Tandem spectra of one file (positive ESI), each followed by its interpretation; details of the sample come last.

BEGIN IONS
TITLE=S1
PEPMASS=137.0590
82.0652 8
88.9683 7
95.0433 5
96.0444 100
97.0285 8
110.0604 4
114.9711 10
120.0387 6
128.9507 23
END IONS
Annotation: Low-mass fragments fit 97.0285 C5H5O2+, 96.0444 C5H6NO+. tR 2.4 min.

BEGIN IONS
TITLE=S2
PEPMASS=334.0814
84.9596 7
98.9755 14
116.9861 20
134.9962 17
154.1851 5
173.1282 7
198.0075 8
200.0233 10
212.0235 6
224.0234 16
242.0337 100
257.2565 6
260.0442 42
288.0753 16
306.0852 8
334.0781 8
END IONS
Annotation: Likely metal adduct ion. tR 2.4 min.

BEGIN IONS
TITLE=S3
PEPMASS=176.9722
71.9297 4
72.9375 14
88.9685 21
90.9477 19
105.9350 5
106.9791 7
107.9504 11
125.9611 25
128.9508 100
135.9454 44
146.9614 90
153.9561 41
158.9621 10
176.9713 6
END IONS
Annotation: Likely inorganic or metal-containing ion. tR 2.5 min.

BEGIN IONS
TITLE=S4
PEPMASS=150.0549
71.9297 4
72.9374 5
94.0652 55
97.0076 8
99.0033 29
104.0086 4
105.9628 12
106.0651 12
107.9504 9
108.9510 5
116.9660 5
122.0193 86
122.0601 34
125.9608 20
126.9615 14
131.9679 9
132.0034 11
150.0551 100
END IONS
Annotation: The ion is C8H8NO2+. tR 2.5 min.

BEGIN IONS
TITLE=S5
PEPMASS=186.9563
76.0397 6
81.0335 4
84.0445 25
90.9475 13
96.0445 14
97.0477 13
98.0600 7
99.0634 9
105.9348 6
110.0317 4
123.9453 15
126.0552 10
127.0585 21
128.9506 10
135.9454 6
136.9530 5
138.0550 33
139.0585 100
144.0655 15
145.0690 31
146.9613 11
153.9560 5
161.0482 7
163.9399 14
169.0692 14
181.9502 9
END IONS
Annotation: No annotation. tR 2.5 min.

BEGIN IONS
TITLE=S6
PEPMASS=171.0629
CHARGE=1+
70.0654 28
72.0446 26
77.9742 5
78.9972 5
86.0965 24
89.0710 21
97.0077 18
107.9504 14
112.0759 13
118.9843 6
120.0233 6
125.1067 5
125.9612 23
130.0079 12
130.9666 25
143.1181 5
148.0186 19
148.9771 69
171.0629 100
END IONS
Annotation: Low-mass fragments fit 89.0710 C3H9N2O+. tR 2.5 min.

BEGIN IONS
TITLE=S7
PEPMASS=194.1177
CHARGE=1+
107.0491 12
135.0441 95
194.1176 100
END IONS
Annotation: Tentatively (4-carboxyphenyl)methyl-trimethylazanium, C[N+](C)(C)Cc1ccc(C(=O)O)cc1 or a related isomer (C11H16NO2, [M]+). tR 2.5 min.
Peak assignments: 194.1176 precursor | 135.0441 C8H7O2+ (C3H9N lost) | 107.0491 C7H7O+ (C4H9NO lost)
Ranked candidates for C11H16NO2 [M]+: 0.34 (4-carboxyphenyl)methyl-trimethylazanium, C[N+](C)(C)Cc1ccc(C(=O)O)cc1 | 0.06 (3-carboxyphenyl)methyl-trimethylazanium, C[N+](C)(C)Cc1cccc(C(=O)O)c1 | 0.60 none of these

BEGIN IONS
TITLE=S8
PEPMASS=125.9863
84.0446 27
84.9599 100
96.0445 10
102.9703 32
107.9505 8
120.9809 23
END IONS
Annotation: Reads as calcium adduct ion (CaC3H4NO2+). tR 2.6 min.

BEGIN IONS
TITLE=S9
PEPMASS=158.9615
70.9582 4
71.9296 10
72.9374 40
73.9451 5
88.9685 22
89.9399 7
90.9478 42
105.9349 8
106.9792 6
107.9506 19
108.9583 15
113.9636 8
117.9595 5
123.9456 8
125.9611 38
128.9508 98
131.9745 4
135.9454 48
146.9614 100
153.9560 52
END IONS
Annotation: Likely inorganic or metal-containing ion. tR 2.6 min.

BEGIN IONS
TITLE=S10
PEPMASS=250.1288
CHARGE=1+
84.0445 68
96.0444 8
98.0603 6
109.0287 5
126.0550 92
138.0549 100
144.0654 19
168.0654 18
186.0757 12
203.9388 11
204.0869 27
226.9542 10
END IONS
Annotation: [M+H]+ of C10H19NO6; best candidate, uncertain: CCOC1OC(CO)C(O)C(O)C1NC(C)=O. tR 2.6 min.
Peak assignments: 204.0869 C8H14NO5+ (C2H6O lost) | 186.0757 C8H12NO4+ (C2H8O2 lost) | 168.0654 C8H10NO3+ (C2H10O3 lost) | 144.0654 C6H10NO3+ (C4H10O3 lost) | 138.0549 C7H8NO2+ (C3H12O4 lost) | 126.0550 C6H8NO2+ (C4H12O4 lost) | 109.0287 C6H5O2+ (C4H15NO4 lost) | 98.0603 C5H8NO+ (C5H12O5 lost) | 96.0444 C5H6NO+ (C5H14O5 lost) | 84.0445 C4H6NO+ (C6H14O5 lost)
Ranked candidates for C10H19NO6 [M+H]+: 0.70 CCOC1OC(CO)C(O)C(O)C1NC(C)=O | 0.30 none of these

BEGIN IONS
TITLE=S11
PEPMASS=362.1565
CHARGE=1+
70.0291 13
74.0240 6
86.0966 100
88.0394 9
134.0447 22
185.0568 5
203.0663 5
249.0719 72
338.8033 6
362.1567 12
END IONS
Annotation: Tentatively Ile-Asp-Asp, CCC(C)C(N)C(=O)NC(CC(=O)O)C(=O)NC(CC(=O)O)C(=O)O or a related isomer (C14H23N3O8, [M+H]+). tR 2.6 min.
Peak assignments: 362.1567 precursor | 249.0719 C8H13N2O7+ (C6H11NO lost) | 203.0663 C7H11N2O5+ (C7H13NO3 lost) | 134.0447 C4H8NO4+ | 88.0394 C3H6NO2+ | 86.0966 C5H12N+ | 74.0240 C2H4NO2+ | 70.0291 C3H4NO+
Ranked candidates for C14H23N3O8 [M+H]+: 0.04 Ile-Asp-Asp, CCC(C)C(N)C(=O)NC(CC(=O)O)C(=O)NC(CC(=O)O)C(=O)O | 0.04 CC(C)CC(N)C(=O)NC(CC(=O)NC(CC(=O)O)C(=O)O)C(=O)O (in silico) | 0.03 Leu-Asp-Asp, CC(C)CC(N)C(=O)NC(CC(=O)O)C(=O)NC(CC(=O)O)C(=O)O | 0.89 none of these

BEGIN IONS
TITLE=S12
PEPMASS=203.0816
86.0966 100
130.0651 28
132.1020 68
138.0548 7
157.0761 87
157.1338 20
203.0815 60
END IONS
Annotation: The ion is C11H11N2O2+. Another ion of the same compound would help confirm this. Much of the strong signal is not assigned to this ion. tR 2.6 min.

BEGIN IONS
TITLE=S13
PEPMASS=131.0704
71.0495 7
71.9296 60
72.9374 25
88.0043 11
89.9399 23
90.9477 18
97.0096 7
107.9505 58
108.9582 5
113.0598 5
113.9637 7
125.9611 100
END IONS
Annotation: Likely inorganic or metal-containing ion. tR 2.7 min.

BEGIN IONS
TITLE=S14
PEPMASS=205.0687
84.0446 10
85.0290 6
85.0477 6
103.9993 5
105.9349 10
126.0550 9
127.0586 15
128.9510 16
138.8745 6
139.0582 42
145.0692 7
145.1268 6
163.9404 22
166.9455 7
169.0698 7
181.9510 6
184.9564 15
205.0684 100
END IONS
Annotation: Low-mass fragments fit 126.0550 C6H8NO2+, 84.0446 C4H6NO+. Often a marker: 84.0446 (glutamate or glutamine fragment); isomers are possible. tR 2.7 min.

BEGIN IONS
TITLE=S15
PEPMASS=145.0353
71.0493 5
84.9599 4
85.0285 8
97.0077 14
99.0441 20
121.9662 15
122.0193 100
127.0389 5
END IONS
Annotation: Low-mass fragments fit 99.0441 C5H7O2+, 85.0285 C4H5O2+, 71.0493 C4H7O+. tR 2.7 min.

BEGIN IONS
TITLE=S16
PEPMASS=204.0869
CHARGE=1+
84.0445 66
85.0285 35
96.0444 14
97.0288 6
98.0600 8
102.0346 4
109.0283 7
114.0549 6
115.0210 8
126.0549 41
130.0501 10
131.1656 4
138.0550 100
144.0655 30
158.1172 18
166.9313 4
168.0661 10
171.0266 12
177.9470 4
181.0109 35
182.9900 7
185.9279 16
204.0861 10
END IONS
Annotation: Likely N-acetylglucosamine, CC(=O)NC1C(O)OC(CO)C(O)C1O or a close isomer (C8H15NO6, [M+H-H2O]+). tR 2.8 min.
Peak assignments: 204.0861 precursor | 168.0661 C8H10NO3+ (2 H2O lost) | 144.0655 C6H10NO3+ (C2H4O2 lost) | 138.0550 C7H8NO2+ (CH6O3 lost) | 130.0501 C5H8NO3+ (C3H6O2 lost) | 126.0549 C6H8NO2+ (C2H6O3 lost) | 114.0549 C5H8NO2+ (C3H6O3 lost) | 109.0283 C6H5O2+ (C2H9NO3 lost) | 102.0346 C7H4N+ (CH10O5 lost) | 98.0600 C5H8NO+ (C3H6O4 lost) | 97.0288 C5H5O2+ (C3H9NO3 lost) | 96.0444 C5H6NO+ (C3H8O4 lost) | 85.0285 C4H5O2+ (C4H9NO3 lost) | 84.0445 C4H6NO+ (C4H8O4 lost)
Ranked candidates: 0.19 N-acetylglucosamine, CC(=O)NC1C(O)OC(CO)C(O)C1O as [M+H-H2O]+ | 0.08 N-Acetyl-D-Mannosamine, CC(=O)NC(C=O)C(O)C(O)C(O)CO as [M+H-H2O]+ | 0.05 CC1=NC2C(O1)OC(CO)C(O)C2O as [M+H]+ | 0.03 CC(=O)NC1C(O)C(O)OC(CO)C1O as [M+H-H2O]+ | 0.65 none of these

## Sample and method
Listed for the study as a whole: Penicillium, Ampelomyces
Instrument: Q Exactive
Material: fungal mycelium culture extract
Time: 1 week
Method: Q Exactive, Scherzo column
Dataset: Fungal symbiont annotation validation
MassIVE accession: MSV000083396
